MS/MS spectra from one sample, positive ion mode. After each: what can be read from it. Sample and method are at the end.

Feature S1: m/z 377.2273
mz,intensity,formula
57.0704,999,C4H9+
58.0737,50,
71.0858,25,
73.0287,68,
85.1011,16,
89.0599,16,
100.0757,126,
151.0968,24,
156.1385,799,
157.1421,67,
184.8891,20,
336.1209,38,
377.2261,15,precursor
-> Tentative composition C29H29+. Possibly formed in the source. Retention time: 306 s.

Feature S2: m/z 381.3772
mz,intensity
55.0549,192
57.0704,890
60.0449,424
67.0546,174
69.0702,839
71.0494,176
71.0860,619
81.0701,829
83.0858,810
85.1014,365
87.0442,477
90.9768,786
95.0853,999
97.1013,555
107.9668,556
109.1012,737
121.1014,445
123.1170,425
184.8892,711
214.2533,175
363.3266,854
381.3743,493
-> Small ions: 123.1170 C9H15+, 121.1014 C9H13+, 109.1012 C8H13+, 97.1013 C7H13+, 95.0853 C7H11+, 87.0442 C4H7O2+, 85.1014 C6H13+, 83.0858 C6H11+, 81.0701 C6H9+, 71.0860 C5H11+, 71.0494 C4H7O+, 69.0702 C5H9+, 67.0546 C5H7+, 60.0449 C2H6NO+, 57.0704 C4H9+, 55.0549 C4H7+. No formula scored well. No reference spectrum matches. Retention time: 312 s.

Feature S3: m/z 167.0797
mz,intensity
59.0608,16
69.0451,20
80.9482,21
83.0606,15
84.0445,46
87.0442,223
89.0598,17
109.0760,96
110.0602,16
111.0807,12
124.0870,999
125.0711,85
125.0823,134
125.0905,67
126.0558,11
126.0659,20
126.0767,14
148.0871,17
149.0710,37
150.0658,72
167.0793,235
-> Small ions: 109.0760 C6H9N2+, 87.0442 C4H7O2+. No formula scored well. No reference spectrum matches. Retention time: 314 s.

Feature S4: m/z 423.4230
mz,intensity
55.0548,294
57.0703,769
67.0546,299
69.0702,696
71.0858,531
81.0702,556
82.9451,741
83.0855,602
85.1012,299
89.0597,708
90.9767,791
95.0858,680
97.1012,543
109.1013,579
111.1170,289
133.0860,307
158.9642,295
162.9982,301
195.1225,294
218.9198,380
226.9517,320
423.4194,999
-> Small ions: 111.1170 C8H15+, 109.1013 C8H13+, 97.1012 C7H13+, 95.0858 C7H11+, 89.0597 C4H9O2+, 85.1012 C6H13+, 83.0855 C6H11+, 81.0702 C6H9+, 71.0858 C5H11+, 69.0702 C5H9+, 67.0546 C5H7+, 57.0703 C4H9+, 55.0548 C4H7+. No formula scored well. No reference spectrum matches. Retention time: 319 s.

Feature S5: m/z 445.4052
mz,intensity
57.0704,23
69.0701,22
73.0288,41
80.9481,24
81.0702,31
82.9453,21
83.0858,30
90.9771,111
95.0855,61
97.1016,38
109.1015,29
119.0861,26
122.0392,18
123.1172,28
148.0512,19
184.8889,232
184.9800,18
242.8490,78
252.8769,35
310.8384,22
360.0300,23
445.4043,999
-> Small ions: 123.1172 C9H15+, 119.0861 C9H11+, 109.1015 C8H13+, 97.1016 C7H13+, 95.0855 C7H11+, 83.0858 C6H11+, 81.0702 C6H9+, 73.0288 C3H5O2+, 69.0701 C5H9+, 57.0704 C4H9+. No formula scored well. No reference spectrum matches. Retention time: 320 s.

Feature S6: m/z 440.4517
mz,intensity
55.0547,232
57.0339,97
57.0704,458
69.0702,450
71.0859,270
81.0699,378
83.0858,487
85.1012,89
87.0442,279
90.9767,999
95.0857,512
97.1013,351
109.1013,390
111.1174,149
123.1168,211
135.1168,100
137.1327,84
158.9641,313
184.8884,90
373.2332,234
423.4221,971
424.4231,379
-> Small ions: 137.1327 C10H17+, 135.1168 C10H15+, 123.1168 C9H15+, 111.1174 C8H15+, 109.1013 C8H13+, 97.1013 C7H13+, 95.0857 C7H11+, 87.0442 C4H7O2+, 85.1012 C6H13+, 83.0858 C6H11+, 81.0699 C6H9+, 71.0859 C5H11+, 69.0702 C5H9+, 57.0704 C4H9+, 57.0339 C3H5O+, 55.0547 C4H7+. No formula scored well. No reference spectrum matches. Retention time: 321 s.

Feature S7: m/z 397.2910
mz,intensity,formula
57.0704,406,C4H9+
69.0703,338,C5H9+
71.0859,210,C5H11+
81.0701,332,C6H9+
83.0856,204,C6H11+
85.0649,96,C5H9O+
85.1013,206,C6H13+
87.0441,94,C4H7O2+
90.9767,192,
95.0854,393,C7H11+
97.1013,125,C7H13+
109.1015,304,C8H13+
121.1011,131,C9H13+
123.1172,124,C9H15+
135.1172,110,C10H15+
184.8888,209,
345.3162,107,
363.3259,986,
379.3172,93,
381.3316,85,
381.3761,451,
397.2932,999,precursor
-> Tentative composition C21H42NaO5+. This ion alone may not settle the call. Retention time: 322 s.

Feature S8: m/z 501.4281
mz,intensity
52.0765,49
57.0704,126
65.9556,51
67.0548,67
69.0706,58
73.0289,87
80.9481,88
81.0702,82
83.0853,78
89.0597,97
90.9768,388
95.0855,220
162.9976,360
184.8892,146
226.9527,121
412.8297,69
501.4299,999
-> Small ions: 95.0855 C7H11+, 89.0597 C4H9O2+, 83.0853 C6H11+, 81.0702 C6H9+, 73.0289 C3H5O2+, 69.0706 C5H9+, 67.0548 C5H7+, 57.0704 C4H9+. No formula scored well. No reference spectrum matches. Retention time: 323 s.

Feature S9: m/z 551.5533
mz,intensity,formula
57.0703,95,C4H9+
80.9480,36,
81.0700,53,C6H9+
89.0595,41,
95.0853,41,C7H11+
109.1015,35,
267.2784,121,C17H35N2+
268.2631,353,C17H34NO+
281.2950,275,C18H37N2+
282.2784,999,C18H36NO+
282.3067,45,
283.2824,194,
285.2902,44,C17H37N2O+
295.3107,390,C19H39N2+
296.2928,836,
297.2971,175,
299.3049,181,C18H39N2O+
309.3274,58,C20H41N2+
310.3078,248,
313.3209,281,C19H41N2O+
314.3242,29,
551.5507,96,precursor
-> Tentatively N-[2-(hexadecanoylamino)ethyl]heptadecanamide, CCCCCCCCCCCCCCCCC(=O)NCCNC(=O)CCCCCCCCCCCCCCC or a related isomer (C35H70N2O2, [M+H]+). Retention time: 329 s.
Chance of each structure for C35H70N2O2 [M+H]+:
- N-[2-(hexadecanoylamino)ethyl]heptadecanamide, CCCCCCCCCCCCCCCCC(=O)NCCNC(=O)CCCCCCCCCCCCCCC (0.34)
- N-[3-(hexadecanoylamino)propyl]hexadecanamide, CCCCCCCCCCCCCCCC(=O)NCCCNC(=O)CCCCCCCCCCCCCCC (0.08)
- something else (0.58)

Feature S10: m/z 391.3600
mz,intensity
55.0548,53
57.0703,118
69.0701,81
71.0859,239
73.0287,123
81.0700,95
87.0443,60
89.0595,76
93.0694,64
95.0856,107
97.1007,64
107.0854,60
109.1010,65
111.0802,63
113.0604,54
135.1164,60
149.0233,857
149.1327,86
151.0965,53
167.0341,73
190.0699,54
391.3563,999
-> Small ions: 149.1327 C11H17+, 135.1164 C10H15+, 113.0604 C6H9O2+, 109.1010 C8H13+, 107.0854 C8H11+, 97.1007 C7H13+, 95.0856 C7H11+, 93.0694 C7H9+, 89.0595 C4H9O2+, 87.0443 C4H7O2+, 81.0700 C6H9+, 73.0287 C3H5O2+, 71.0859 C5H11+, 69.0701 C5H9+, 57.0703 C4H9+, 55.0548 C4H7+. No formula scored well. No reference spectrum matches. Retention time: 338 s.

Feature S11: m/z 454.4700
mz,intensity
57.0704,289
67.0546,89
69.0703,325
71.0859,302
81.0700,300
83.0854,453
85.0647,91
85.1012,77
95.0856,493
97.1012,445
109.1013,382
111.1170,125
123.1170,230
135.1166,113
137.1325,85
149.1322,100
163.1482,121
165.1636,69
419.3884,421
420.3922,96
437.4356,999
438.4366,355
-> Small ions: 165.1636 C12H21+, 163.1482 C12H19+, 149.1322 C11H17+, 137.1325 C10H17+, 135.1166 C10H15+, 123.1170 C9H15+, 111.1170 C8H15+, 109.1013 C8H13+, 97.1012 C7H13+, 95.0856 C7H11+, 85.1012 C6H13+, 83.0854 C6H11+, 81.0700 C6H9+, 71.0859 C5H11+, 69.0703 C5H9+, 67.0546 C5H7+, 57.0704 C4H9+. No formula scored well. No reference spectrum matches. Retention time: 341 s.

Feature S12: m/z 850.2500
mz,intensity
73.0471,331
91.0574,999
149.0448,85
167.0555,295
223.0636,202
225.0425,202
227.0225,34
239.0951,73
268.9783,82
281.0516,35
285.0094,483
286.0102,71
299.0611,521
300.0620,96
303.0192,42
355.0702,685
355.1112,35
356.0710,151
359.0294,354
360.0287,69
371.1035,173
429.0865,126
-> Likely siloxane background ion. Retention time: 342 s.

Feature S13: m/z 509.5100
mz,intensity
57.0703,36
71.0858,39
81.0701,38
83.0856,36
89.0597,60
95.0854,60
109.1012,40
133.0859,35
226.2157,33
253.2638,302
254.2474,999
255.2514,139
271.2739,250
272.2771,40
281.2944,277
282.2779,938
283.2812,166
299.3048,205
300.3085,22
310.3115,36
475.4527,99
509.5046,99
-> Small ions: 95.0854 C7H11+, 89.0597 C4H9O2+. No formula scored well. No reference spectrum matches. Retention time: 344 s.

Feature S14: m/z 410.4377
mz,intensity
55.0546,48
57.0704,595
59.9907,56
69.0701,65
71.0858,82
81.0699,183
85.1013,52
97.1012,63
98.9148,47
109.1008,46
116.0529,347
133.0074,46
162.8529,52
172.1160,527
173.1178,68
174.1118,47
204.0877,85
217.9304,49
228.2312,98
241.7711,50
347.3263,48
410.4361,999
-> Small ions: 109.1008 C8H13+, 97.1012 C7H13+, 85.1013 C6H13+, 81.0699 C6H9+, 71.0858 C5H11+, 69.0701 C5H9+, 57.0704 C4H9+, 55.0546 C4H7+. No formula scored well. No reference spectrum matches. Retention time: 350 s.

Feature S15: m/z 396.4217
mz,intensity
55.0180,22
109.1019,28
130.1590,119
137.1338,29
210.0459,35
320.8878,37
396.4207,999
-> Small ions: 130.1590 C8H20N+, 109.1019 C8H13+, 55.0180 C3H3O+. No formula scored well. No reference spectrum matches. Retention time: 356 s.

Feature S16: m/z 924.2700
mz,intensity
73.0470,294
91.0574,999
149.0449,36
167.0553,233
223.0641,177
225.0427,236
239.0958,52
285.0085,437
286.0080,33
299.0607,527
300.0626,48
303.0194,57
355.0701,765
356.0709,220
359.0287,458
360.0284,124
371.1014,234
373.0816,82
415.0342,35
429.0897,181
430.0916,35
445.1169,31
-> Likely siloxane background ion. Retention time: 369 s.

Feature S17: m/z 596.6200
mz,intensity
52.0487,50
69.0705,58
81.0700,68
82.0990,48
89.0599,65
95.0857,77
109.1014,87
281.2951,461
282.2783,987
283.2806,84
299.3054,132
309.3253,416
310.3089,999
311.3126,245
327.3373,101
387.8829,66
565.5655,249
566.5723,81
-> Small ions: 109.1014 C8H13+, 95.0857 C7H11+, 89.0599 C4H9O2+, 81.0700 C6H9+, 69.0705 C5H9+. No formula scored well. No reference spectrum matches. Retention time: 372 s.

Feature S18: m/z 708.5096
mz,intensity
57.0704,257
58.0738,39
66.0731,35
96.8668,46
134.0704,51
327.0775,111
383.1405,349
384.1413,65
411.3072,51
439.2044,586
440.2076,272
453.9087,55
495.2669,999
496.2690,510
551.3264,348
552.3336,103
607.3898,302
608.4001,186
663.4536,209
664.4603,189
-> Losses from the precursor: C2H7N to 663.4536. Small ions: 57.0704 C4H9+. No formula scored well. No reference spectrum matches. Retention time: 393 s.

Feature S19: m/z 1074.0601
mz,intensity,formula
91.0573,41,
124.9892,25,
281.2944,371,C18H37N2+
282.2779,999,
283.2823,114,
299.3055,239,C18H39N2O+
359.0318,39,
407.4259,31,
537.5336,212,
-> Tentative composition C68H137N4O4+. Retention time: 399 s.
Chance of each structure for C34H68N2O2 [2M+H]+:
- N-[2-(hexadecanoylamino)ethyl]hexadecanamide, CCCCCCCCCCCCCCCC(=O)NCCNC(=O)CCCCCCCCCCCCCCC (0.30)
- 2-pentyl-N-[2-(2-pentylundecanoylamino)ethyl]undecanamide, CCCCCCCCCC(CCCCC)C(=O)NCCNC(=O)C(CCCCC)CCCCCCCCC (0.03)
- CCCCCCCCCCCCCCCC(=O)NCC(C)CNC(=O)CCCCCCCCCCCCC (in silico) (0.03)
- something else (0.64)

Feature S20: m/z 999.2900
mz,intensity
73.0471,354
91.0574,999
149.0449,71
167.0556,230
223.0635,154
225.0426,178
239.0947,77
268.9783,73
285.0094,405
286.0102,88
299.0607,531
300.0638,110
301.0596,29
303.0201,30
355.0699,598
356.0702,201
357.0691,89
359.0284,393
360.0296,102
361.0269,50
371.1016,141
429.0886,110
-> Likely siloxane background ion. Retention time: 406 s.

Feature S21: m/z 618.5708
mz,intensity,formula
57.0705,44,C4H9+
71.0855,52,C5H11+
73.0286,78,C3H5O2+
216.0812,41,
255.2315,244,C16H31O2+
269.2471,150,C17H33O2+
283.2624,999,C18H35O2+
284.2669,96,
303.0915,43,
304.3069,42,
491.7444,45,
530.9664,42,
-> Likely formula C36H72O6 ([M+NH4]+, ion C36H76NO6+). Retention time: 432 s.
Chance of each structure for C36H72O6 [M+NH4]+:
- 2-[2-[2-(2-dodecoxyethoxy)ethoxy]ethoxy]ethyl hexadecanoate, CCCCCCCCCCCCCCCC(=O)OCCOCCOCCOCCOCCCCCCCCCCCC (0.26)
- CCCCCCCCCCCCCCCCCCCCCCCCCCCC(=O)OCCOCCOCCOCCO (in silico) (0.09)
- something else (0.65)

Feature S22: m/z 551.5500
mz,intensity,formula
94.9987,76,
124.8345,77,
145.1045,63,
174.8483,73,
268.2637,266,C17H34NO+
281.2946,151,C18H37N2+
282.2779,999,C18H36NO+
295.3097,536,C19H39N2+
296.2931,858,
297.2985,119,
299.3048,108,C18H39N2O+
310.3096,161,C20H40NO+
311.3127,99,
313.3187,102,
314.3217,95,
-> Tentatively N-[2-(hexadecanoylamino)ethyl]heptadecanamide, CCCCCCCCCCCCCCCCC(=O)NCCNC(=O)CCCCCCCCCCCCCCC or a related isomer (C35H70N2O2, [M+H]+). Retention time: 433 s.
Chance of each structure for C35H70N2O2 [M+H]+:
- N-[2-(hexadecanoylamino)ethyl]heptadecanamide, CCCCCCCCCCCCCCCCC(=O)NCCNC(=O)CCCCCCCCCCCCCCC (0.34)
- N-[3-(hexadecanoylamino)propyl]hexadecanamide, CCCCCCCCCCCCCCCC(=O)NCCCNC(=O)CCCCCCCCCCCCCCC (0.08)
- something else (0.58)

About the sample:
Sample origin: Homo sapiens
Acquired on: Q Exactive
Sample: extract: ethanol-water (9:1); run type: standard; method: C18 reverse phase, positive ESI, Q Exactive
